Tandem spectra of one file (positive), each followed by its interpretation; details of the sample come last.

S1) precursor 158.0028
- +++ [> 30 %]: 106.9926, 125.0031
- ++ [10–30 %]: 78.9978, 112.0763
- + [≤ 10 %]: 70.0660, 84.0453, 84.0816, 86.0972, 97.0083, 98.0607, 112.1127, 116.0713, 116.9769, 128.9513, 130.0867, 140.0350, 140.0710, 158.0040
No confident formula. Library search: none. Eluted at 4.5 min.

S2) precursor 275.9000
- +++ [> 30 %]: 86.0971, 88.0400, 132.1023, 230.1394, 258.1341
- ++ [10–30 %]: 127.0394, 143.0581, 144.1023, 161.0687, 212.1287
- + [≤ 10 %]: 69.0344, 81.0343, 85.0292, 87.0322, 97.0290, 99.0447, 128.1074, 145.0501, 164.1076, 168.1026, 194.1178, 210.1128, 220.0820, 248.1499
No confident formula. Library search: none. Eluted at 4.5 min.

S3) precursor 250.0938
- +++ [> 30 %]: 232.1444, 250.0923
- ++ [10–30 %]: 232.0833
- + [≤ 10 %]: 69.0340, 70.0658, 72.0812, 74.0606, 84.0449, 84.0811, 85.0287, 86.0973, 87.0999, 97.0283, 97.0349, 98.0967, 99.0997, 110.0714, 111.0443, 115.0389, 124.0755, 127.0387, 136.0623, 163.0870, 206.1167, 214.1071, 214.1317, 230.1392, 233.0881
Losses from the precursor: H2O to 232.0833. Small ions: 136.0623 C5H6N5+, 86.0973 C5H12N+, 69.0340 C4H5O+. Possible markers: 136.0623 (protonated adenine), 86.0973 (leucine or isoleucine immonium). No confident formula. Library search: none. Eluted at 4.5 min.

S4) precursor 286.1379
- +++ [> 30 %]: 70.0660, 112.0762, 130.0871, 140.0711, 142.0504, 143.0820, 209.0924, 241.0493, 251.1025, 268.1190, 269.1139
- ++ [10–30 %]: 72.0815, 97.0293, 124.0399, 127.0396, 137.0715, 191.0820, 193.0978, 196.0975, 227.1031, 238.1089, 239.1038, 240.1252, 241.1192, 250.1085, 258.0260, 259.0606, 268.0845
Losses from the precursor: NH3 to 269.1139, H2O + NH3 to 251.1025. Small ions: 143.0820 C6H11N2O2+, 130.0871 C6H12NO2+, 112.0762 C6H10NO+, 72.0815 C4H10N+, 70.0660 C4H8N+. Possible markers: 70.0660 (proline immonium). No confident formula. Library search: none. Eluted at 4.5 min.

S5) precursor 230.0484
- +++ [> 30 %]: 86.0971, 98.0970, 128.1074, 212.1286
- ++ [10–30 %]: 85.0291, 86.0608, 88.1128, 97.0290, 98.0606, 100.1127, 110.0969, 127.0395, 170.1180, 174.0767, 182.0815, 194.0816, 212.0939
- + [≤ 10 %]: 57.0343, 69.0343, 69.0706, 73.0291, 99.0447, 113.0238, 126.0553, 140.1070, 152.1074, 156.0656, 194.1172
Small ions: 127.0395 C6H7O3+, 126.0553 C6H8NO2+, 113.0238 C5H5O3+, 110.0969 C7H12N+, 99.0447 C5H7O2+, 98.0606 C5H8NO+, 97.0290 C5H5O2+, 86.0608 C4H8NO+, 85.0291 C4H5O2+, 73.0291 C3H5O2+, 69.0706 C5H9+, 69.0343 C4H5O+, 57.0343 C3H5O+. No confident formula. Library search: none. Eluted at 4.5 min.

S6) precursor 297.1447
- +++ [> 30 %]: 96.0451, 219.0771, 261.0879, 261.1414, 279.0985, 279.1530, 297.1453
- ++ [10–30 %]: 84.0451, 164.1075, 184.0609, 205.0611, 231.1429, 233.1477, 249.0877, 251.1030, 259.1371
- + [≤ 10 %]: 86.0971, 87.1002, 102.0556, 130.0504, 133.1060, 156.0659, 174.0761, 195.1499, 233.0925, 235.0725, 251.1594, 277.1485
Losses from the precursor: C2H6O to 251.1030. Small ions: 164.1075 C10H14NO+, 156.0659 C7H10NO3+, 130.0504 C5H8NO3+, 102.0556 C4H8NO2+, 96.0451 C5H6NO+, 86.0971 C5H12N+, 84.0451 C4H6NO+. Possible markers: 84.0451 (glutamate or glutamine fragment). No confident formula. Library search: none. Eluted at 4.5 min.

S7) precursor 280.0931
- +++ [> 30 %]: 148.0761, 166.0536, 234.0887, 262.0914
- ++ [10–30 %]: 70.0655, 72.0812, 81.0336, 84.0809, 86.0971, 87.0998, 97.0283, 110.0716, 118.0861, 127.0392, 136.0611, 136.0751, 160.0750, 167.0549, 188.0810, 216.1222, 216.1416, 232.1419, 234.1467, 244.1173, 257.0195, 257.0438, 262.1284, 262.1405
Losses from the precursor: HCl to 244.1173, CH2O2 to 234.0887. Small ions: 127.0392 C6H7O3+, 110.0716 C5H8N3+, 86.0971 C5H12N+, 84.0809 C5H10N+, 81.0336 C5H5O+, 72.0812 C4H10N+, 70.0655 C4H8N+. Possible markers: 110.0716 (histidine immonium), 86.0971 (leucine or isoleucine immonium), 70.0655 (proline immonium). No confident formula. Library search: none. Eluted at 4.5 min.

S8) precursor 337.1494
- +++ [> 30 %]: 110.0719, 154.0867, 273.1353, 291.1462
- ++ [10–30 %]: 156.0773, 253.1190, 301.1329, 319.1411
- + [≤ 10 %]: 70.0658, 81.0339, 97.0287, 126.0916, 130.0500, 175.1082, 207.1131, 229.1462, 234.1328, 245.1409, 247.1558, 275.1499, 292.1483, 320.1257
Losses from the precursor: H2O to 319.1411, CH2O2 to 291.1462, CH2O2 + H2O to 273.1353. Formula candidates: C15H21N4O5+ 0.79. If right, neutral C15H20N4O5, [M+H]+. Under C15H21N4O5+: peaks explained: 320.1257 C15H18N3O5+, 319.1411 C15H19N4O4+, 291.1462 C14H19N4O3+, 273.1353 C14H17N4O2+, 253.1190 C12H17N2O4+, 245.1409 C13H17N4O+, 229.1462 C13H17N4+, 156.0773 C6H10N3O2+, 154.0867 C8H12NO2+, 110.0719 C5H8N3+. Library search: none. Eluted at 4.5 min.

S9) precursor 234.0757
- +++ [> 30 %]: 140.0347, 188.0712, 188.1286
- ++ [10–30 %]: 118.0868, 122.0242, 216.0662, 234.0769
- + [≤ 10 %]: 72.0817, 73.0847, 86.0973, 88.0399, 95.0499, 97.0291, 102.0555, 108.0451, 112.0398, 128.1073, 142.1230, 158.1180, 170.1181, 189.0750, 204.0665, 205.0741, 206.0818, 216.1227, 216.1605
The ion is C12H12NO4+. Eluted at 4.5 min.
Peak assignments: 95.0499: C6H7O+ | 102.0555: C4H8NO2+ | 112.0398: C5H6NO2+ | 122.0242: C6H4NO2+ | 140.0347: C6H6NO3+ (loss of C6H6O) | 188.0712: C11H10NO2+ (loss of CH2O2) | 206.0818: C11H12NO3+ (loss of CO) | 216.0662: C12H10NO3+ (loss of H2O) | 234.0769: precursor

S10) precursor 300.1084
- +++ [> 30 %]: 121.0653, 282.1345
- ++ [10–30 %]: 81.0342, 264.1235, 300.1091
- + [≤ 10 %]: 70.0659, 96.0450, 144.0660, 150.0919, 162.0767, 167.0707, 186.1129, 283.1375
Tentative composition C13H18NO7+. This ion alone may not settle the call. Some main peaks are unassigned, so the spectrum may be mixed. Eluted at 4.5 min.

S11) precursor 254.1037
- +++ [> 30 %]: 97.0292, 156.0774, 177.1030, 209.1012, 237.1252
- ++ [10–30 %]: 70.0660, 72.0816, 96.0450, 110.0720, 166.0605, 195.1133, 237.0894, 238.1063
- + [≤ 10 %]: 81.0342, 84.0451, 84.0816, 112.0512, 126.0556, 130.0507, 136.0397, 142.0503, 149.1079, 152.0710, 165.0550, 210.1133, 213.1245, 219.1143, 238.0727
Small ions: 152.0710 C8H10NO2+, 149.1079 C9H13N2+, 142.0503 C6H8NO3+, 130.0507 C5H8NO3+, 126.0556 C6H8NO2+, 112.0512 C4H6N3O+, 110.0720 C5H8N3+, 97.0292 C5H5O2+, 96.0450 C5H6NO+, 84.0816 C5H10N+, 84.0451 C4H6NO+, 72.0816 C4H10N+, 70.0660 C4H8N+. Possible markers: 70.0660 (proline immonium). No confident formula. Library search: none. Eluted at 4.5 min.

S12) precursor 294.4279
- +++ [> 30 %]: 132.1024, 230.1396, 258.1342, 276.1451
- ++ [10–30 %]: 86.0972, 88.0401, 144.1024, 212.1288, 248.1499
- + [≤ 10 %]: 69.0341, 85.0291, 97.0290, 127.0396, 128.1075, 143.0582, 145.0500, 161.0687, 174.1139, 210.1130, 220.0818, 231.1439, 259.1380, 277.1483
Small ions: 88.0401 C3H6NO2+, 86.0972 C5H12N+. Possible markers: 86.0972 (leucine or isoleucine immonium). No confident formula. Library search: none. Eluted at 4.5 min.

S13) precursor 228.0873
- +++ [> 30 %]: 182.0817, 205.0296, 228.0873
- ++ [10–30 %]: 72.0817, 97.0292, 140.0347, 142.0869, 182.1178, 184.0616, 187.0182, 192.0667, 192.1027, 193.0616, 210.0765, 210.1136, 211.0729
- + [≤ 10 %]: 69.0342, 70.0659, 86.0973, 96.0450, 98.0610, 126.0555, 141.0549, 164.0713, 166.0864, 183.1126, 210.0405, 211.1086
Tentative composition C10H14NO5+. Eluted at 4.5 min.
Peak assignments: 69.0342: C4H5O+ | 70.0659: C4H8N+ | 72.0817: C4H10N+ | 96.0450: C5H6NO+ | 97.0292: C5H5O2+ | 98.0610: C5H8NO+ | 126.0555: C6H8NO2+ | 140.0347: C6H6NO3+ (loss of C4H8O2) | 141.0549: C7H9O3+ (loss of C3H5NO2) | 142.0869: C7H12NO2+ (loss of C3H2O3) | 164.0713: C9H10NO2+ (loss of CH2O2 + H2O) | 166.0864: C9H12NO2+ (loss of CH2O3) | 182.0817: C9H12NO3+ (loss of CH2O2) | 184.0616: C8H10NO4+ (loss of C2H4O) | 192.0667: C10H10NO3+ (loss of 2 H2O) | 210.0765: C10H12NO4+ (loss of H2O) | 228.0873: precursor

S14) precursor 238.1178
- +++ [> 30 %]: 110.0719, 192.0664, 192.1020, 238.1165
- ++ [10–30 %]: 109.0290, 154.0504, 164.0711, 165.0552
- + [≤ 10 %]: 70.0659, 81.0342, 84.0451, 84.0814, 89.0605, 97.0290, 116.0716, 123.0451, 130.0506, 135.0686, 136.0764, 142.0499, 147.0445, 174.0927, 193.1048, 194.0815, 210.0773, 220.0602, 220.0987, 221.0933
Small ions: 154.0504 C7H8NO3+, 123.0451 C7H7O2+, 110.0719 C5H8N3+, 109.0290 C6H5O2+, 97.0290 C5H5O2+, 84.0451 C4H6NO+, 81.0342 C5H5O+, 70.0659 C4H8N+. Possible markers: 110.0719 (histidine immonium). No confident formula. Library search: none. Eluted at 4.6 min.

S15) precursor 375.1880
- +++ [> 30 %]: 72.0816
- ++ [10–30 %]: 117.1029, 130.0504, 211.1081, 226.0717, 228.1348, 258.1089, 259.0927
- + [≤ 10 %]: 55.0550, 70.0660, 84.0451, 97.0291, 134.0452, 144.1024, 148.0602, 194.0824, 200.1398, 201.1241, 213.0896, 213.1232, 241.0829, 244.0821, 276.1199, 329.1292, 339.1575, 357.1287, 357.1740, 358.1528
Tentatively Val-Gln-Glu, CC(C)C(N)C(=O)NC(CCC(N)=O)C(=O)NC(CCC(=O)O)C(=O)O or a related isomer (C15H26N4O7, [M+H]+). Eluted at 4.6 min.
Peak assignments: 72.0816: C4H10N+ | 84.0451: C4H6NO+ | 97.0291: C5H5O2+ | 117.1029: C5H13N2O+ | 130.0504: C5H8NO3+ | 194.0824: C10H12NO3+ | 211.1081: C10H15N2O3+ | 226.0717: C10H12NO5+ | 228.1348: C10H18N3O3+ | 241.0829: C10H13N2O5+ | 258.1089: C10H16N3O5+ | 259.0927: C10H15N2O6+ | 276.1199: C10H18N3O6+ (loss of C5H9NO)

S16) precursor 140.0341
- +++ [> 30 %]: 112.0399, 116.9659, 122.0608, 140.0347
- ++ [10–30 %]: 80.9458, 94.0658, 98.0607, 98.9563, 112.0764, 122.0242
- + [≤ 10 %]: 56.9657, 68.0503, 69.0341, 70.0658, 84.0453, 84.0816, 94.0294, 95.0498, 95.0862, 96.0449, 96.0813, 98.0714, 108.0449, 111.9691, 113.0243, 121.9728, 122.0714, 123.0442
Tentative composition C6H6NO3+. Possibly formed in the source. Eluted at 4.6 min.

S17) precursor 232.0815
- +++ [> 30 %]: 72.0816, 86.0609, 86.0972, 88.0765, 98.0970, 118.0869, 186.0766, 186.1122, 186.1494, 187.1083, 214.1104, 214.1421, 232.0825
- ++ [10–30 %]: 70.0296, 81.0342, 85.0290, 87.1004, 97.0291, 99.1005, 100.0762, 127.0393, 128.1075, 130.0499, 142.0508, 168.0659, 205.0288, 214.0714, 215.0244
Tentative composition C9H14NO6+. Eluted at 4.6 min.
Peak assignments: 70.0296: C3H4NO+ | 72.0816: C4H10N+ | 81.0342: C5H5O+ | 85.0290: C4H5O2+ | 86.0609: C4H8NO+ | 86.0972: C5H12N+ | 88.0765: C4H10NO+ | 97.0291: C5H5O2+ | 98.0970: C6H12N+ | 100.0762: C5H10NO+ | 118.0869: C5H12NO2+ | 127.0393: C6H7O3+ | 130.0499: C5H8NO3+ | 142.0508: C6H8NO3+ (loss of C3H6O3) | 168.0659: C8H10NO3+ (loss of CH2O2 + H2O) | 186.0766: C8H12NO4+ (loss of CH2O2) | 214.0714: C9H12NO5+ (loss of H2O) | 232.0825: precursor

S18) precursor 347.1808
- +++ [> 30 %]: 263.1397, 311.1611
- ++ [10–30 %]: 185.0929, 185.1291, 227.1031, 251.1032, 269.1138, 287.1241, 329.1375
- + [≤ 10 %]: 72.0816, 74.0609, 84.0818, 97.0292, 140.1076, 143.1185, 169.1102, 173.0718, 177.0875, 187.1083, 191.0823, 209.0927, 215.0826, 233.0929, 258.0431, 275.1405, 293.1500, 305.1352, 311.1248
Losses from the precursor: 2 H2O to 311.1611, C6H10O5 to 185.1291. Formula candidates: C15H27N2O7+ 0.53. If right, neutral C15H26N2O7, [M+H]+. Under C15H27N2O7+: fragment formulas: 311.1611 C15H23N2O5+, 305.1352 C12H21N2O7+, 293.1500 C15H21N2O4+, 287.1241 C12H19N2O6+, 269.1138 C12H17N2O5+, 263.1397 C14H19N2O3+, 251.1032 C12H15N2O4+, 233.0929 C12H13N2O3+, 227.1031 C10H15N2O4+, 215.0826 C12H11N2O2+, 187.1083 C8H15N2O3+, 185.1291 C9H17N2O2+, 185.0929 C8H13N2O3+, 177.0875 C6H13N2O4+, 143.1185 C7H15N2O+, 140.1076 C8H14NO+, 97.0292 C5H5O2+, 72.0816 C4H10N+. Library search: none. Eluted at 4.6 min.

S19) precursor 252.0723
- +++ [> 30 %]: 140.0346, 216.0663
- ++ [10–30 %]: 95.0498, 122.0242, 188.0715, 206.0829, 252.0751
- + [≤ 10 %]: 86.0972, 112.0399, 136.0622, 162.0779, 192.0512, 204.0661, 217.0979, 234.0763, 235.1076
Small ions: 162.0779 C7H8N5+, 112.0399 C5H6NO2+. No confident formula. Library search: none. Eluted at 4.6 min.

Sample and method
Source given for the study: cereal vinegar sediment (food)
MS platform: Q Exactive HF-X
Material: cereal vinegar sediment
Method: positive mode, HSS T3, Q Exactive HF-X
Extract: 80% methanol
Study: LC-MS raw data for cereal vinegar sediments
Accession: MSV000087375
